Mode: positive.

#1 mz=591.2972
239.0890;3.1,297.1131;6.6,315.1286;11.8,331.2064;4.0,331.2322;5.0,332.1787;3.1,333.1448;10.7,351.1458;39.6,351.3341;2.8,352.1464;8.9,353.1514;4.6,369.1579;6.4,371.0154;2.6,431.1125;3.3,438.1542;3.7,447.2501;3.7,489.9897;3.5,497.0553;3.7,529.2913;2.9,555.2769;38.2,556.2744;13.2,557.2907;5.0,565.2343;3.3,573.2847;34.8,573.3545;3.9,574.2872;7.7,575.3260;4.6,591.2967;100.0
Neutral losses: 2 H2O to 555.2769. Formula candidates: C31H44N4NaO4S+ (73% of fragment height). Elutes at 6.2 min.

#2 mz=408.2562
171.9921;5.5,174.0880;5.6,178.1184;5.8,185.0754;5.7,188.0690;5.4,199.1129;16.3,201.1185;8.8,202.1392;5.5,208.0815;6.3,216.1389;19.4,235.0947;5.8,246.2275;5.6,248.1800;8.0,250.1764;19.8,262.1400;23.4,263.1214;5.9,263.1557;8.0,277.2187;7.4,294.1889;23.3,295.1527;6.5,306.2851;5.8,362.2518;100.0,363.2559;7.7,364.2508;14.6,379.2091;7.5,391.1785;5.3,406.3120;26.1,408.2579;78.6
Best ion formula, uncertain: C23H38NO3S+. (p = 0.58). Elutes at 8.5 min.
Peak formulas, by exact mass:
m/z 216.1389 C14H18NO+ (C9H20O2S lost)
m/z 277.2187 C15H33O2S+ (C8H5NO lost)
m/z 294.1889 C17H28NOS+ (C6H10O2 lost)
m/z 295.1527 C20H23S+ (C3H15NO3 lost)
m/z 362.2518 C22H36NOS+ (CH2O2 lost)
m/z 408.2579 C23H38NO3S+ (precursor)

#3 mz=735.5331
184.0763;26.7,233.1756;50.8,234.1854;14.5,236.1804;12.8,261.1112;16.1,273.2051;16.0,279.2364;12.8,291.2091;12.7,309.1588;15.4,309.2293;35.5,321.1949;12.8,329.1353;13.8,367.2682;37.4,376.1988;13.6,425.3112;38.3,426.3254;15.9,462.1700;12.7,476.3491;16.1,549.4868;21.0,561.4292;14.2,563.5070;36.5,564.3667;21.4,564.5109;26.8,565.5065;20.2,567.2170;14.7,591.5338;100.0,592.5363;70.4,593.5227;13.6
Best ion formula, uncertain: C41H77NaO7P+. Another ion of the same compound would help confirm this. (p = 0.56). Elutes at 9.5 min.
Peak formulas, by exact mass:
m/z 233.1756 C12H25O4+
m/z 261.1112 C15H17O4+
m/z 273.2051 C15H29O4+
m/z 309.1588 C15H27NaO3P+

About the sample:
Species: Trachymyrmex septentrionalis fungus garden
Acquired on: maXis
This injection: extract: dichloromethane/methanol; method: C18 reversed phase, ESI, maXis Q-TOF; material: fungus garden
Data set: NSF T septentrionalis Fungus Gardens Extracts 01
